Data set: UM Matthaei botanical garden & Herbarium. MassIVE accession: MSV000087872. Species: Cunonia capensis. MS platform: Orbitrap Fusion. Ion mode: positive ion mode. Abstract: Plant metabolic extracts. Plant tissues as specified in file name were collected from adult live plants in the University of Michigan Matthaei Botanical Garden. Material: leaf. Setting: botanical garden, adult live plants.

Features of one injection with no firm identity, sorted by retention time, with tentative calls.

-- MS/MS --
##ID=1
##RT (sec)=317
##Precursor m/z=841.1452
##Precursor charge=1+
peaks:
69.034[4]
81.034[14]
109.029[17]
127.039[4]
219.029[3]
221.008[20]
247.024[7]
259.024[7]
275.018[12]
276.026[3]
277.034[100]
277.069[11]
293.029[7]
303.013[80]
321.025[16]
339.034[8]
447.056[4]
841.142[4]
Main product ions: 277.034 C13H9O7+, 109.029 C6H5O2+. Tentative composition C38H33O22+.

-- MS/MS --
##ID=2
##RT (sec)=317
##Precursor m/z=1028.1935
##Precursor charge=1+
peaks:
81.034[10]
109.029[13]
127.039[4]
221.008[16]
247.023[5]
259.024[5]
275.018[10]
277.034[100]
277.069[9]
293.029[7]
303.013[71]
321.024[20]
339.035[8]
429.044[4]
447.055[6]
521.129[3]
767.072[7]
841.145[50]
Main product ions: 841.145 C38H33O22+, 321.024 C14H9O9+, 277.034 C13H9O7+, 275.018 C13H7O7+, 109.029 C6H5O2+, 81.034 C5H5O+. C45H42NO27+; most likely C45H38O27 as [M+NH4]+. No structure assigned. Likely class: Tannins.
Structure candidates for C45H38O27 [M+NH4]+, most likely first: CCCCOC(=O)CC1C(=O)OC2C3COC(=O)c4cc(O)c(O)c(O)c4-c4c(cc(O)c(O)c4O)C(=O)OC2C(OC(=O)c2cc(O)c(O)c4c2C1C(O)C(=O)O4)C(OC(=O)c1cc(O)c(O)c(O)c1)O3 (in silico) (0.15); none of these (0.85)

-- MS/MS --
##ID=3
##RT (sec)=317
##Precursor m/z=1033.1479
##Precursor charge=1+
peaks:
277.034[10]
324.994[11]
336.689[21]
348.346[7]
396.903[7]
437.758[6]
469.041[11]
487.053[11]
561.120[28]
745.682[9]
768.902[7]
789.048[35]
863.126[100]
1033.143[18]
C45H38NaO27+; most likely C45H38O27 as [M+Na]+. No structure assigned. Likely class: Tannins. Another ion of the same compound would help confirm this.

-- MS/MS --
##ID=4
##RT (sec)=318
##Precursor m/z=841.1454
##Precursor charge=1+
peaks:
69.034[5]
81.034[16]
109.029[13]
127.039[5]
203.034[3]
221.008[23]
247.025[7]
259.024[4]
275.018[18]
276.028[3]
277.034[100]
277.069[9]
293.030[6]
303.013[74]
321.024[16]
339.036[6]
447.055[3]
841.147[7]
Fragments: 321.024 C14H9O9+, 277.034 C13H9O7+, 275.018 C13H7O7+. Tentative composition C38H33O22+.

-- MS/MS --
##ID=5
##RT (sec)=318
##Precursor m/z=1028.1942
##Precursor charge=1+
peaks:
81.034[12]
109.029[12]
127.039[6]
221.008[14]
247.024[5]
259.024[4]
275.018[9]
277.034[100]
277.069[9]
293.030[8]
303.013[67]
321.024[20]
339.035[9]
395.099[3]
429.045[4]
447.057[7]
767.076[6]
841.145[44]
C45H42NO27+; most likely C45H38O27 as [M+NH4]+. No structure assigned.
Structure candidates for C45H38O27 [M+NH4]+, most likely first: CCCCOC(=O)CC1C(=O)OC2C3COC(=O)c4cc(O)c(O)c(O)c4-c4c(cc(O)c(O)c4O)C(=O)OC2C(OC(=O)c2cc(O)c(O)c4c2C1C(O)C(=O)O4)C(OC(=O)c1cc(O)c(O)c(O)c1)O3 (in silico) (0.15); none of these (0.85)

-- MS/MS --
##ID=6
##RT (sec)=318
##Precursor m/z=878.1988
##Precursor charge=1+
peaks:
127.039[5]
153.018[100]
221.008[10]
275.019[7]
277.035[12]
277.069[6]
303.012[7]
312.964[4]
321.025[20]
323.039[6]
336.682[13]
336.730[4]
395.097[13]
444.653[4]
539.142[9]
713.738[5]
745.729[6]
Fragment formulas: 395.097 C18H19O10+, 321.025 C14H9O9+, 153.018 C7H5O4+. C38H40NO23+; most likely C38H36O23 as [M+NH4]+. No structure assigned.

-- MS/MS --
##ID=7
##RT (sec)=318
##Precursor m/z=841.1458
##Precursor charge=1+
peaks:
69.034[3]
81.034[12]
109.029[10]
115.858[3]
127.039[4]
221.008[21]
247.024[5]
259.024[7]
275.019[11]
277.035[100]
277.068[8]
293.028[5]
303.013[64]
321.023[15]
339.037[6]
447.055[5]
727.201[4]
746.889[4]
Fragments: 321.023 C14H9O9+, 277.035 C13H9O7+, 81.034 C5H5O+. Tentative composition C38H33O22+.

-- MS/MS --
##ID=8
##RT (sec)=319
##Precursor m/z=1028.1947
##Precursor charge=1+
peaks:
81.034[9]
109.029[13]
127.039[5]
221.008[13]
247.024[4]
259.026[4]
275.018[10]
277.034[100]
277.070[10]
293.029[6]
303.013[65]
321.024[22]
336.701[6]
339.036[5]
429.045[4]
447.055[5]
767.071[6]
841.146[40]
C45H42NO27+; most likely C45H38O27 as [M+NH4]+. No structure assigned. Likely class: Tannins.
Structure candidates for C45H38O27 [M+NH4]+, most likely first: CCCCOC(=O)CC1C(=O)OC2C3COC(=O)c4cc(O)c(O)c(O)c4-c4c(cc(O)c(O)c4O)C(=O)OC2C(OC(=O)c2cc(O)c(O)c4c2C1C(O)C(=O)O4)C(OC(=O)c1cc(O)c(O)c(O)c1)O3 (in silico) (0.15); none of these (0.85)

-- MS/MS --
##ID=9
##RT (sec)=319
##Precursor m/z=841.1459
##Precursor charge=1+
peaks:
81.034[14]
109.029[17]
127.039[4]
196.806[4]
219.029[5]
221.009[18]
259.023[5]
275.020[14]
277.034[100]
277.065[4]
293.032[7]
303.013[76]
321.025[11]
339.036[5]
Assigned ions: 277.034 C13H9O7+, 275.020 C13H7O7+, 109.029 C6H5O2+. Tentative composition C38H33O22+.

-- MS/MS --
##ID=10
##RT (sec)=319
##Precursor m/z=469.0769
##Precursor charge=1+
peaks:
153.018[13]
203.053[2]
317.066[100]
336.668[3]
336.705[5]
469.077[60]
Formula candidates: C23H17O11+, score 0.58. Under C23H17O11+: peaks explained: 317.066 C16H13O7+, 153.018 C7H5O4+.

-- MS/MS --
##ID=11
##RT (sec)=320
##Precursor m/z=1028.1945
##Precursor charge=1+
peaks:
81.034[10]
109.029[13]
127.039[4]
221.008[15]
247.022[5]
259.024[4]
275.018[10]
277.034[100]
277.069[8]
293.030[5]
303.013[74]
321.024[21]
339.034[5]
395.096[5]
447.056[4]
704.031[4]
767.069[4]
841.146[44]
Peaks explained: 841.146 C38H33O22+, 277.034 C13H9O7+. C45H42NO27+; most likely C45H38O27 as [M+NH4]+. No structure assigned. Likely class: Tannins.
Structure candidates for C45H38O27 [M+NH4]+, most likely first: CCCCOC(=O)CC1C(=O)OC2C3COC(=O)c4cc(O)c(O)c(O)c4-c4c(cc(O)c(O)c4O)C(=O)OC2C(OC(=O)c2cc(O)c(O)c4c2C1C(O)C(=O)O4)C(OC(=O)c1cc(O)c(O)c(O)c1)O3 (in silico) (0.15); none of these (0.85)

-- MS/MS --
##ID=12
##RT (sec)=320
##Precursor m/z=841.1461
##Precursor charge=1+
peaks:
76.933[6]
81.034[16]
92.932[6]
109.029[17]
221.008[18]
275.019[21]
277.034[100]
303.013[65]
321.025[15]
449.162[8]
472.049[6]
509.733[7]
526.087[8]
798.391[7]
Assigned ions: 449.162 C26H25O7+, 321.025 C14H9O9+, 277.034 C13H9O7+, 275.019 C13H7O7+, 109.029 C6H5O2+, 81.034 C5H5O+. Tentative composition C38H33O22+.

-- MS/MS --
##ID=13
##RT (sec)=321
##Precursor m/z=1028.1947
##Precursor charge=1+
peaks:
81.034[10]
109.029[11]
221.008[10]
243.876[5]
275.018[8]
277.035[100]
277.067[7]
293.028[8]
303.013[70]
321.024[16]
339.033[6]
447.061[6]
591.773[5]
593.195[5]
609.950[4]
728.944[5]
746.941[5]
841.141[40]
Main product ions: 321.024 C14H9O9+, 293.028 C13H9O8+, 277.035 C13H9O7+, 275.018 C13H7O7+, 109.029 C6H5O2+, 81.034 C5H5O+. C45H42NO27+; most likely C45H38O27 as [M+NH4]+. No structure assigned. Likely class: Tannins.
Structure candidates for C45H38O27 [M+NH4]+, most likely first: CCCCOC(=O)CC1C(=O)OC2C3COC(=O)c4cc(O)c(O)c(O)c4-c4c(cc(O)c(O)c4O)C(=O)OC2C(OC(=O)c2cc(O)c(O)c4c2C1C(O)C(=O)O4)C(OC(=O)c1cc(O)c(O)c(O)c1)O3 (in silico) (0.15); none of these (0.85)

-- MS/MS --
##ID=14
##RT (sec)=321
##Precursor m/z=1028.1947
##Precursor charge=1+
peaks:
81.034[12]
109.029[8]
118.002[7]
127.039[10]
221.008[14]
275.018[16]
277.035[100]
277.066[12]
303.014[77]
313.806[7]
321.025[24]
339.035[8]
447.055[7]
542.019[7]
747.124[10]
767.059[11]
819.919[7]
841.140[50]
C45H42NO27+; most likely C45H38O27 as [M+NH4]+. No structure assigned.
Structure candidates for C45H38O27 [M+NH4]+, most likely first: CCCCOC(=O)CC1C(=O)OC2C3COC(=O)c4cc(O)c(O)c(O)c4-c4c(cc(O)c(O)c4O)C(=O)OC2C(OC(=O)c2cc(O)c(O)c4c2C1C(O)C(=O)O4)C(OC(=O)c1cc(O)c(O)c(O)c1)O3 (in silico) (0.15); none of these (0.85)

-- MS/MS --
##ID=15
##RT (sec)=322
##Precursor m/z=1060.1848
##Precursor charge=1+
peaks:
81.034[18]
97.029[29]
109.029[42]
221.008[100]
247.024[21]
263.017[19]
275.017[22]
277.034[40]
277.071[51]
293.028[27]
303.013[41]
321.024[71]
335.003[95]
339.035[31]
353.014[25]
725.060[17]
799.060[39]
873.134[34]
Assigned ions: 873.134 C38H33O24+, 799.060 C34H23O23+, 321.024 C14H9O9+, 277.071 C14H13O6+, 277.034 C13H9O7+, 109.029 C6H5O2+. Tentative composition C45H42NO29+.

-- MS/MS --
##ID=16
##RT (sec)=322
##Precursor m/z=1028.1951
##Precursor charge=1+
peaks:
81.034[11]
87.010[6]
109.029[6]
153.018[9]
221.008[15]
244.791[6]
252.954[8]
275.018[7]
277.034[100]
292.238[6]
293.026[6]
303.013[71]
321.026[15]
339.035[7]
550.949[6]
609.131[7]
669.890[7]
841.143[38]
C45H42NO27+; most likely C45H38O27 as [M+NH4]+. No structure assigned.
Structure candidates for C45H38O27 [M+NH4]+, most likely first: CCCCOC(=O)CC1C(=O)OC2C3COC(=O)c4cc(O)c(O)c(O)c4-c4c(cc(O)c(O)c4O)C(=O)OC2C(OC(=O)c2cc(O)c(O)c4c2C1C(O)C(=O)O4)C(OC(=O)c1cc(O)c(O)c(O)c1)O3 (in silico) (0.15); none of these (0.85)

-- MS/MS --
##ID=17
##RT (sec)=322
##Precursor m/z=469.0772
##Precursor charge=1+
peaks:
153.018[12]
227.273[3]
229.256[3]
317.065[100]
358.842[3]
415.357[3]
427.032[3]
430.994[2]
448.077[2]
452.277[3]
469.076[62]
Main product ions: 317.065 C16H13O7+, 153.018 C7H5O4+. Tentative composition C23H17O11+.

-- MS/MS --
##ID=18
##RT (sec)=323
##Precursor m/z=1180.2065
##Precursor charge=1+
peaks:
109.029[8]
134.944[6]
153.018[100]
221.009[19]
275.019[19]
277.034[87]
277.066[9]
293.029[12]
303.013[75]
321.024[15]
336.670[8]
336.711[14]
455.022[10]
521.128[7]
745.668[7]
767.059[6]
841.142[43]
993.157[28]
Fragments with one fitting formula: 109.029 C6H5O2+.

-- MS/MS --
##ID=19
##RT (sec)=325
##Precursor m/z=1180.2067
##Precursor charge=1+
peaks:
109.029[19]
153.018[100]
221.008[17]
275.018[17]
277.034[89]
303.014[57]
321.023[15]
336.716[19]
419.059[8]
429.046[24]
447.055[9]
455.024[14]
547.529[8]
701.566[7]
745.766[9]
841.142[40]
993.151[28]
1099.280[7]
Fragments with one fitting formula: 109.029 C6H5O2+.

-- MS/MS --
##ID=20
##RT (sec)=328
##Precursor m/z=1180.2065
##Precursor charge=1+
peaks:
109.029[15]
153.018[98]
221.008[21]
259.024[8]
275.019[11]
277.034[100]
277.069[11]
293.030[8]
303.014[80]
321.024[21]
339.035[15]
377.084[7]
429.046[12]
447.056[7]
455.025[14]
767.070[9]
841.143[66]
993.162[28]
Fragments with one fitting formula: 109.029 C6H5O2+.

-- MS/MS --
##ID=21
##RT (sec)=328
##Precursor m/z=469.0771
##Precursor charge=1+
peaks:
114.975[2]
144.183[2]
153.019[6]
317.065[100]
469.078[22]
Formula candidates: C23H17O11+, score 0.64. Under C23H17O11+: assigned ions: 317.065 C16H13O7+, 153.019 C7H5O4+.

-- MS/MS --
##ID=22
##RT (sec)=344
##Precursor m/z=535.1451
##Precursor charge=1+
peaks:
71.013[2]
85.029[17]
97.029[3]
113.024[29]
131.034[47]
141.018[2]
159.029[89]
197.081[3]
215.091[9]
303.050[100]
Fragments: 303.050 C15H11O7+, 159.029 C6H7O5+, 131.034 C5H7O4+. [M+H]+ of C25H26O13; a weak lead is Parthenosin, CCCCOC(=O)C1OC(Oc2c(-c3ccc(O)c(O)c3)oc3cc(O)cc(O)c3c2=O)C(O)C(O)C1O or something close to it.
Structure candidates for C25H26O13 [M+H]+, most likely first: Parthenosin, CCCCOC(=O)C1OC(Oc2c(-c3ccc(O)c(O)c3)oc3cc(O)cc(O)c3c2=O)C(O)C(O)C1O (0.68); CCCCOC1OC(C(=O)Oc2c(-c3ccc(O)c(O)c3)oc3cc(O)cc(O)c3c2=O)C(O)C(O)C1O (0.06); none of these (0.26)

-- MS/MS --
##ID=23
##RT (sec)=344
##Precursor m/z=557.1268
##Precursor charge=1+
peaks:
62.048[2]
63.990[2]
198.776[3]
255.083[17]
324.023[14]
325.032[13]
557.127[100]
Assigned ions: 325.032 C15H10NaO7+, 255.083 C10H16NaO6+. Tentative composition C25H26NaO13+.
Structure candidates for C25H26O13 [M+Na]+, most likely first: Parthenosin, CCCCOC(=O)C1OC(Oc2c(-c3ccc(O)c(O)c3)oc3cc(O)cc(O)c3c2=O)C(O)C(O)C1O (0.13); none of these (0.87)

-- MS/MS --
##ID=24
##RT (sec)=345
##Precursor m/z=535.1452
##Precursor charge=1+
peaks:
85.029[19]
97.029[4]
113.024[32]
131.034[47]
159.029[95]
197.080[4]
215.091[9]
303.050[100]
Fragments: 303.050 C15H11O7+, 215.091 C10H15O5+, 159.029 C6H7O5+, 131.034 C5H7O4+, 113.024 C5H5O3+, 85.029 C4H5O2+. [M+H]+ of C25H26O13; a weak lead is Parthenosin, CCCCOC(=O)C1OC(Oc2c(-c3ccc(O)c(O)c3)oc3cc(O)cc(O)c3c2=O)C(O)C(O)C1O or something close to it. Likely class: Flavonoids.
Structure candidates for C25H26O13 [M+H]+, most likely first: Parthenosin, CCCCOC(=O)C1OC(Oc2c(-c3ccc(O)c(O)c3)oc3cc(O)cc(O)c3c2=O)C(O)C(O)C1O (0.68); CCCCOC1OC(C(=O)Oc2c(-c3ccc(O)c(O)c3)oc3cc(O)cc(O)c3c2=O)C(O)C(O)C1O (0.06); none of these (0.26)

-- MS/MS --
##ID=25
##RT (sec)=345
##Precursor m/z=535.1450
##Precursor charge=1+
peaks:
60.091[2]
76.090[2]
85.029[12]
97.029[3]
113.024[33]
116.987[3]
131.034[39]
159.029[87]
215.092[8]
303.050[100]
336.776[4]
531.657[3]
Peaks explained: 303.050 C15H11O7+, 215.092 C10H15O5+, 159.029 C6H7O5+, 131.034 C5H7O4+, 113.024 C5H5O3+, 85.029 C4H5O2+. [M+H]+ of C25H26O13; a weak lead is Parthenosin, CCCCOC(=O)C1OC(Oc2c(-c3ccc(O)c(O)c3)oc3cc(O)cc(O)c3c2=O)C(O)C(O)C1O or something close to it. Likely class: Flavonoids.
Structure candidates for C25H26O13 [M+H]+, most likely first: Parthenosin, CCCCOC(=O)C1OC(Oc2c(-c3ccc(O)c(O)c3)oc3cc(O)cc(O)c3c2=O)C(O)C(O)C1O (0.68); CCCCOC1OC(C(=O)Oc2c(-c3ccc(O)c(O)c3)oc3cc(O)cc(O)c3c2=O)C(O)C(O)C1O (0.06); none of these (0.26)
